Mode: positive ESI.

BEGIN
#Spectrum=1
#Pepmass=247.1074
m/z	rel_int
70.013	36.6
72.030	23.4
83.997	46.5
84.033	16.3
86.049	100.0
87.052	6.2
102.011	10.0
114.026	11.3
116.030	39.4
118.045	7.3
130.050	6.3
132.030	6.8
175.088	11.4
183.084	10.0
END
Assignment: By mass alone: 130.050 C5H8NO3+. No formula scored well. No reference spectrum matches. RT 0.3 min.

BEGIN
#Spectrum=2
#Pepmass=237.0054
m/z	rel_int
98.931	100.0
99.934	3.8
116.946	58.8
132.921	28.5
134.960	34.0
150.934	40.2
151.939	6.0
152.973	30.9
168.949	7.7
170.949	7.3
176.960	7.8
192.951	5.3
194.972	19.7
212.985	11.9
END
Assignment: Likely inorganic or metal-containing ion. Confidence 0.80. RT 1.8 min.

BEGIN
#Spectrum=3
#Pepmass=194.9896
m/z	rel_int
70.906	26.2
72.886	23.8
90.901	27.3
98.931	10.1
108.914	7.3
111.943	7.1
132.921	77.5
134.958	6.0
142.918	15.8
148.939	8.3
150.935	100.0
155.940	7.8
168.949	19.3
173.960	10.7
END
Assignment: Likely inorganic or metal-containing ion. Confidence 0.80. RT 1.8 min.

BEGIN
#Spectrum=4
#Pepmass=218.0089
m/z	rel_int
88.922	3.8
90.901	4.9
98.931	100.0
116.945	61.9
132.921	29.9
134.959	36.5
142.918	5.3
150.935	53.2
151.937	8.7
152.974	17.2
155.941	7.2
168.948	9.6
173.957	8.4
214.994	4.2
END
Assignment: Likely inorganic or metal-containing ion. Confidence 0.80. RT 1.6 min.

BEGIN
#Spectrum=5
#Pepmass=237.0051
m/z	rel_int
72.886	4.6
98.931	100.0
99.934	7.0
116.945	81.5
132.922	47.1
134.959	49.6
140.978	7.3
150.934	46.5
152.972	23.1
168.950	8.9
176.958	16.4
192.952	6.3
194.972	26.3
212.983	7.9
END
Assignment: Likely inorganic or metal-containing ion. Confidence 0.80. RT 1.5 min.

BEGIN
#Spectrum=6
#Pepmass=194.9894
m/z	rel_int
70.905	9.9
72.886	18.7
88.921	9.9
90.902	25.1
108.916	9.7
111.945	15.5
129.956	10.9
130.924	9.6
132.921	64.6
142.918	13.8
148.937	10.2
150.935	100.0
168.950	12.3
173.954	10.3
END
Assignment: Likely inorganic or metal-containing ion. Confidence 0.80. RT 1.2 min.

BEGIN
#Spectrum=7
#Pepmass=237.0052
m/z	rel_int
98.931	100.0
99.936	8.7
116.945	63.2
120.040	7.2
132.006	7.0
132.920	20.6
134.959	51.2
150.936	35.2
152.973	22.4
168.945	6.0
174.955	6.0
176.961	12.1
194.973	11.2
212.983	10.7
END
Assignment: Likely inorganic or metal-containing ion. Confidence 0.80. RT 1.6 min.

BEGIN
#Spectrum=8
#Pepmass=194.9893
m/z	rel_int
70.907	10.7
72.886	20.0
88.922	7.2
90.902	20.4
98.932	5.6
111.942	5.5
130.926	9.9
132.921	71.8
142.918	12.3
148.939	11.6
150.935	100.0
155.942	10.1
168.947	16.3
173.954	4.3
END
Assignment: Likely inorganic or metal-containing ion. Confidence 0.80. RT 0.1 min.

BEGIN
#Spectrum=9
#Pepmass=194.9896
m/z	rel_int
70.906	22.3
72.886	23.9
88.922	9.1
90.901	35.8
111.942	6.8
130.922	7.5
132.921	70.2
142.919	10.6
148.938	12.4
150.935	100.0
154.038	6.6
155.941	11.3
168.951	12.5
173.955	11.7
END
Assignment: Likely inorganic or metal-containing ion. Confidence 0.80. RT 1.0 min.

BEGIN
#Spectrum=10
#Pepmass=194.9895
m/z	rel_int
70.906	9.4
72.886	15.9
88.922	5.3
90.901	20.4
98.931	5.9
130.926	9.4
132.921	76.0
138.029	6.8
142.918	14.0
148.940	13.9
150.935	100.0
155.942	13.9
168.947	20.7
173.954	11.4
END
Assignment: Likely inorganic or metal-containing ion. Confidence 0.80. RT 1.0 min.

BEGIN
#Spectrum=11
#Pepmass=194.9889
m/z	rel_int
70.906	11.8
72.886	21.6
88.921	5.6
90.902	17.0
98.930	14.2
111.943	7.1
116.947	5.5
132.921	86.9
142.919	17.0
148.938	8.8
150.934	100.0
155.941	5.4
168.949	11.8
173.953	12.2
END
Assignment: Likely inorganic or metal-containing ion. Confidence 0.80. RT 1.3 min.

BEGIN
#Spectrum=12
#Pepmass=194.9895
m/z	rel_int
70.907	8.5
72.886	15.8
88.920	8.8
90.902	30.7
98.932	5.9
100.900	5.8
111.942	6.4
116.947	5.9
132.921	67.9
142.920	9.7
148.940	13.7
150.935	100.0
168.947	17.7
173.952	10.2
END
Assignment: Likely inorganic or metal-containing ion. Confidence 0.80. RT 1.9 min.

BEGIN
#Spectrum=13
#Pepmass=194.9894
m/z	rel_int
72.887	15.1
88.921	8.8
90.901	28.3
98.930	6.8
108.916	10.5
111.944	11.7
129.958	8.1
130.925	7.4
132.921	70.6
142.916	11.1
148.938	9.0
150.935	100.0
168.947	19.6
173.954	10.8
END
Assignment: Likely inorganic or metal-containing ion. Confidence 0.80. RT 1.2 min.

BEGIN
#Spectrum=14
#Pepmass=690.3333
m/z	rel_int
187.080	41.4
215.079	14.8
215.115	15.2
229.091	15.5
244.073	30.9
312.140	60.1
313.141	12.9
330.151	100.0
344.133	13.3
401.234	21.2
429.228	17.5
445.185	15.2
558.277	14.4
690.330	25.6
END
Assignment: Candidate ion formulas, none certain: C36H52NO10S+, score 0.14. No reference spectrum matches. RT 1.5 min.

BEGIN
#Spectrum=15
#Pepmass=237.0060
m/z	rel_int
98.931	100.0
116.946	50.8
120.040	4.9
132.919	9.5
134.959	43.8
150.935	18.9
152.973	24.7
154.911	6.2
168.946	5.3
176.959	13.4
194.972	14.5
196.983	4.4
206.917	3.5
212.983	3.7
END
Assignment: Likely inorganic or metal-containing ion. Confidence 0.80. RT 1.7 min.

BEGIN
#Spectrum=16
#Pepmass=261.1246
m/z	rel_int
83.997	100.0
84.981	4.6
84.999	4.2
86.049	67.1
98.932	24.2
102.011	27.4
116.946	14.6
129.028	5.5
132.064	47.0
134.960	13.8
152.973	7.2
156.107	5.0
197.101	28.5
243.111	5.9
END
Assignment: Candidate ion formulas, none certain: C14H17N2O3+, score 0.81. Top candidate: [M+H]+ of C14H16N2O3. If C14H17N2O3+: assigned ions: 243.111 C14H15N2O2+, 132.064 C5H10NO3+. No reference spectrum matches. RT 0.7 min.

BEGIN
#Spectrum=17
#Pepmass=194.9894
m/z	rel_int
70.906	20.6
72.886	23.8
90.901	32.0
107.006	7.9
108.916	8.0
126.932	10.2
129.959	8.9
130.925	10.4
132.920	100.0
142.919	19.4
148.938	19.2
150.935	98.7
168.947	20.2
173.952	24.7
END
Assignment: Likely inorganic or metal-containing ion. Confidence 0.80. RT 1.0 min.

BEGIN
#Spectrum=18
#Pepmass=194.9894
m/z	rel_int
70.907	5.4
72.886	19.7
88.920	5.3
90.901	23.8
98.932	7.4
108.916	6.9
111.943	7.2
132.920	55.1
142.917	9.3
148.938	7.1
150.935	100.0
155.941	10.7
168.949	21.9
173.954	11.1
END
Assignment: Likely inorganic or metal-containing ion. Confidence 0.80. RT 1.2 min.

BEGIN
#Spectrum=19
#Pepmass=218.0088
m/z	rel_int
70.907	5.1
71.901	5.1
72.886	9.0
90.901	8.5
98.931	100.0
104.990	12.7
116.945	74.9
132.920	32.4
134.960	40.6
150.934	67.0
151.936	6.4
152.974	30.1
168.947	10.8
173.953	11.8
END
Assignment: Likely inorganic or metal-containing ion. Confidence 0.80. RT 1.8 min.

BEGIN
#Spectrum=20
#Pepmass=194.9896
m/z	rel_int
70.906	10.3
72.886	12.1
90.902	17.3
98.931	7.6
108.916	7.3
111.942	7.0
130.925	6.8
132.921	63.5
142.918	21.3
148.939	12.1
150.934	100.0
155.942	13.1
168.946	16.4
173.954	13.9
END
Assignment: Likely inorganic or metal-containing ion. Confidence 0.80. RT 1.3 min.

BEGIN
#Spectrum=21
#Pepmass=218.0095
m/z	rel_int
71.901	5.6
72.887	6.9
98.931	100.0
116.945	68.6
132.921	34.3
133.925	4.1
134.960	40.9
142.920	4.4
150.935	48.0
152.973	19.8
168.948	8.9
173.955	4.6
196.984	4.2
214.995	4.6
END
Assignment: Likely inorganic or metal-containing ion. Confidence 0.80. RT 1.9 min.

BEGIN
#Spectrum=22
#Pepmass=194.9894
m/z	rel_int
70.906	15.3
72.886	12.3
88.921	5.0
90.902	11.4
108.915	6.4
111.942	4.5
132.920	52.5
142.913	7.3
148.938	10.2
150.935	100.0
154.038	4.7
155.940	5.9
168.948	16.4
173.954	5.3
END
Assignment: Likely inorganic or metal-containing ion. Confidence 0.80. RT 1.8 min.

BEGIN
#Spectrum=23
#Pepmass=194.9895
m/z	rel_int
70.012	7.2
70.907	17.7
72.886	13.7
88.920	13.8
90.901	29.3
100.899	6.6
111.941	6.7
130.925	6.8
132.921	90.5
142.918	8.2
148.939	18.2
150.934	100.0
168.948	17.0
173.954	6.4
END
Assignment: Likely inorganic or metal-containing ion. Confidence 0.80. RT 1.8 min.

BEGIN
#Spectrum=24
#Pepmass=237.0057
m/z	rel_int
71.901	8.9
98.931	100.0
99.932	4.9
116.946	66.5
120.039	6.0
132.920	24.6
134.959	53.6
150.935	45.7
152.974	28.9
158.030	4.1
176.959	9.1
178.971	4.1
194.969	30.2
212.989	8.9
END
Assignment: Likely inorganic or metal-containing ion. Confidence 0.80. RT 1.8 min.

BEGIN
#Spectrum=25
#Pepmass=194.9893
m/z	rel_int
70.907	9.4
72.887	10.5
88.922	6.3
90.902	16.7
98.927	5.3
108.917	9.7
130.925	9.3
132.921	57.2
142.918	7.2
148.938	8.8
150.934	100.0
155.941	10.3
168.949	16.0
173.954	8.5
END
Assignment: Likely inorganic or metal-containing ion. Confidence 0.80. RT 0.1 min.

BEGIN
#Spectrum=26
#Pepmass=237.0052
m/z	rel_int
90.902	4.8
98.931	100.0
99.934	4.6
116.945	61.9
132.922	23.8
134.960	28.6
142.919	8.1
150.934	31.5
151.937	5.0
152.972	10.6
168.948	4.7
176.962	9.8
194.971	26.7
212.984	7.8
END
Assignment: Likely inorganic or metal-containing ion. Confidence 0.80. RT 1.5 min.

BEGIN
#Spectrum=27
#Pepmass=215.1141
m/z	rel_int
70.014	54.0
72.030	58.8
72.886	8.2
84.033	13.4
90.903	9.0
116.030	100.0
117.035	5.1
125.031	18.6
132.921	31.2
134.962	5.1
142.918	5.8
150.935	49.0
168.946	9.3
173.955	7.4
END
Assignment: Likely inorganic or metal-containing ion. This scan alone may not settle the call. Confidence 0.78. RT 0.5 min.

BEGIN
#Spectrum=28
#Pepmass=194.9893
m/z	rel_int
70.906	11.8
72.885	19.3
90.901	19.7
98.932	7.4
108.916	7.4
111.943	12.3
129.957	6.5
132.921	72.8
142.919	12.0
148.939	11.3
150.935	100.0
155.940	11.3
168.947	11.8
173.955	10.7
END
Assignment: Likely inorganic or metal-containing ion. Confidence 0.80. RT 0.1 min.

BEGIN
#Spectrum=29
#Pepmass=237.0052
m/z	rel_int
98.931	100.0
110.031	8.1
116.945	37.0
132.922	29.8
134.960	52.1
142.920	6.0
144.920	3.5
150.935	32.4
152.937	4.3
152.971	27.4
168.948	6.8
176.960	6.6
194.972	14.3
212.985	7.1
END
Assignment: Likely inorganic or metal-containing ion. Confidence 0.80. RT 1.8 min.

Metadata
Organism or sample type: Paenibacillus peoriae
Mass spectrometer: impact HD
Extract: water
Medium: DSMZ medium 830
Strain: DSM 8320
Setting: growth temperature 30 C
Dataset: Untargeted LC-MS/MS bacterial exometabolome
Keywords: Natural products
Repository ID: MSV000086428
